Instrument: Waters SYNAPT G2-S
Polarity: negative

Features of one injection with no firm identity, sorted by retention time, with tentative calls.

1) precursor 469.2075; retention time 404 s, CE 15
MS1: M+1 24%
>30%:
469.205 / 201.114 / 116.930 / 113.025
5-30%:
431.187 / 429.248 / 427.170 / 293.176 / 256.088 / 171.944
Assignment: Ion formula probably C23H33O10-.

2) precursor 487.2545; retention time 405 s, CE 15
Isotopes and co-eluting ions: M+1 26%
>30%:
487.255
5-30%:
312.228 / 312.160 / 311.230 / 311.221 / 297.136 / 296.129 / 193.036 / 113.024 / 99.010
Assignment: Neutral losses: C6H8O6 to 311.221. Low-mass fragments fit 113.024 C5H5O3-, 99.010 C4H3O3-. Commonly read as 113.024 (hexuronic acid or hexose fragment), though other structures fit.

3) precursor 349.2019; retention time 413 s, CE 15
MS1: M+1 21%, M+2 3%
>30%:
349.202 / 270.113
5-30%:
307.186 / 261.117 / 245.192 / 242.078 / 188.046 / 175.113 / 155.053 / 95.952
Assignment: Ion formula probably C20H29O5-. Much of the strong signal is not assigned to this ion.

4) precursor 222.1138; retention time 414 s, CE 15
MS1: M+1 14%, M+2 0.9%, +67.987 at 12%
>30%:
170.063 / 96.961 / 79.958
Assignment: Ion formula probably C12H16NO3-. A better scan would help confirm this. Much of the strong signal is not assigned to this ion.

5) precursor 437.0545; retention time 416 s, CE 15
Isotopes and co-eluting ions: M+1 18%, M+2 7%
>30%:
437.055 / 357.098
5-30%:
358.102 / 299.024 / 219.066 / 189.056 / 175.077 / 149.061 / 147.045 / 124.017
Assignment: Neutral losses: SO3 to 357.098.

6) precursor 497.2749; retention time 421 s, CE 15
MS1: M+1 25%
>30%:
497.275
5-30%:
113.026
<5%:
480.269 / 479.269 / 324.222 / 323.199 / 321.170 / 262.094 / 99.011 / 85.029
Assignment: Ion formula probably C26H41O9-.

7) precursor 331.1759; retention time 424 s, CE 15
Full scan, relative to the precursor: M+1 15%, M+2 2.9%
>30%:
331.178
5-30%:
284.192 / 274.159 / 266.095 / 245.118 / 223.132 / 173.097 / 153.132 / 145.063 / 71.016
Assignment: Ion formula probably C16H27O7-. A better scan would help confirm this. Much of the strong signal is not assigned to this ion.

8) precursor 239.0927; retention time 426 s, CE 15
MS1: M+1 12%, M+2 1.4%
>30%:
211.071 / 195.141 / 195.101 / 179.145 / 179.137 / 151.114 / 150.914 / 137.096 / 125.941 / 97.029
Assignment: Ion formula probably C12H15O5-. Much of the strong signal is not assigned to this ion.

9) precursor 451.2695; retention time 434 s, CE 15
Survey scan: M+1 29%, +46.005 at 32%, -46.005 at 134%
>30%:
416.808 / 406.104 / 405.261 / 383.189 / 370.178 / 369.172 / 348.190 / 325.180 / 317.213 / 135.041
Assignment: Ion formula probably C25H39O7-. Much of the strong signal is not assigned to this ion.

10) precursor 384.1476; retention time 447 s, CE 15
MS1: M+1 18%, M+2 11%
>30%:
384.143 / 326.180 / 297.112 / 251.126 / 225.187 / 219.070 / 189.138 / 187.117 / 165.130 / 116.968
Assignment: Low-mass fragments fit 165.130 C11H17O-.

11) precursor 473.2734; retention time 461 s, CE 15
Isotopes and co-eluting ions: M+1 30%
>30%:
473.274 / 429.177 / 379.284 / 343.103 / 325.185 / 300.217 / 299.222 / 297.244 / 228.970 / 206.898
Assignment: Neutral losses: C6H8O6 to 297.244.

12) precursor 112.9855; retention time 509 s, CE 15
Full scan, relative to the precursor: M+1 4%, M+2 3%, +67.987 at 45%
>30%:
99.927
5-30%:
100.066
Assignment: Reads as inorganic or metal-containing ion.

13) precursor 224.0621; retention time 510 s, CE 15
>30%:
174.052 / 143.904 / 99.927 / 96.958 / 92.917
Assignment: Reads as inorganic or metal-containing ion. A better scan would help confirm this. The spectrum may be mixed.

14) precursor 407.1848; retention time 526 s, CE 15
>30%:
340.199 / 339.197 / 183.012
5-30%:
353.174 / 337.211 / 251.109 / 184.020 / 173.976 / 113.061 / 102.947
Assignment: Ranked ion formulas (unconfirmed): C17H31N2O7S- (71% of fragment height). The spectrum may be mixed.

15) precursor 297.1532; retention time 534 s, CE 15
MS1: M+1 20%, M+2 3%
>30%:
297.153 [precursor] / 183.012 [C8H7O3S- (C8H18 lost)]
5-30%:
184.020 / 184.014 / 119.052
Assignment: Ion C16H25O3S-, likely [M-H]- of C16H26O3S; structure open. A better scan would help confirm this.
Structure candidates for C16H26O3S [M-H]-, most likely first: 4-decan-3-ylbenzenesulfonic acid, CCCCCCCC(CC)c1ccc(S(=O)(=O)O)cc1 17% | 4-decan-2-ylbenzenesulfonic acid, CCCCCCCCC(C)c1ccc(S(=O)(=O)O)cc1 6% | 4-decylbenzenesulfonic acid, CCCCCCCCCCc1ccc(S(=O)(=O)O)cc1 4% | 4-decan-5-ylbenzenesulfonic acid, CCCCCC(CCCC)c1ccc(S(=O)(=O)O)cc1 4% | C10-LAS, CCCCCCC(CCC)c1ccc(S(=O)(=O)O)cc1 3% | none of these 66%

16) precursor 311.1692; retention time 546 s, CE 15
>30%:
311.168 [precursor] / 183.013 [C8H7O3S- (C9H20 lost)]
5-30%:
292.804 / 238.803 / 197.903 / 185.008 / 171.140 [C10H19O2- (C7H8OS lost)] / 149.096 [C10H13O- (C7H14O2S lost)] / 119.051 [C8H7O- (C9H20O2S lost)] / 100.937
Assignment: Ion formula probably C17H27O3S-. The spectrum may be mixed.

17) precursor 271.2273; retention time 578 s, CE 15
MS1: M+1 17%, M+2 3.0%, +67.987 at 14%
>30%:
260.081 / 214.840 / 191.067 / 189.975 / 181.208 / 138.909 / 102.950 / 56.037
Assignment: Ion formula probably C16H31O3-. A better scan would help confirm this. Much of the strong signal is not assigned to this ion.

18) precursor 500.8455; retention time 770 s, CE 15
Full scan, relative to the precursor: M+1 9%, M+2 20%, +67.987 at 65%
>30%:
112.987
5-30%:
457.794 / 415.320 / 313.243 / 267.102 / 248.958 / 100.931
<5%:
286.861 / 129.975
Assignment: Reads as inorganic or metal-containing ion.

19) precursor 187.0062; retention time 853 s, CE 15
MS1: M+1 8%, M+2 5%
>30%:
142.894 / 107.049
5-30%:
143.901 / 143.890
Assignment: Ion formula probably C7H7O4S-. A better scan would help confirm this.
